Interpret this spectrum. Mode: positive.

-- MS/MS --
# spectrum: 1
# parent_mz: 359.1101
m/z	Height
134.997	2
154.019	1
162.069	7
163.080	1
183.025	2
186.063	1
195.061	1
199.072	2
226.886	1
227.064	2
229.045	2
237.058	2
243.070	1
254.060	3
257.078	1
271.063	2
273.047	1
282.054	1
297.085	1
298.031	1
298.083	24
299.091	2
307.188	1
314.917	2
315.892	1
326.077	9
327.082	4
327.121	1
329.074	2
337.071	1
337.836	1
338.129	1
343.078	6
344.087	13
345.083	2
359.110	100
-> Tentative composition C19H19O7+. Likely class: Flavonoids. (p = 0.57). Observed at 5.6 min.
Peak formulas, by exact mass: 299.091 C17H15O5+ (loss of C2H4O2); 343.078 C18H15O7+ (loss of CH4); 359.110 C19H19O7+ (precursor)

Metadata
Species: Citrus sinensis
Acquired on: maXis 4G
Preparation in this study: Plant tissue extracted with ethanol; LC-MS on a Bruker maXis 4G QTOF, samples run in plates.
Strain: Valencia
Hlb disease rating: 3
Genotype: rootstock: Swingle
Material: Leaf
Study: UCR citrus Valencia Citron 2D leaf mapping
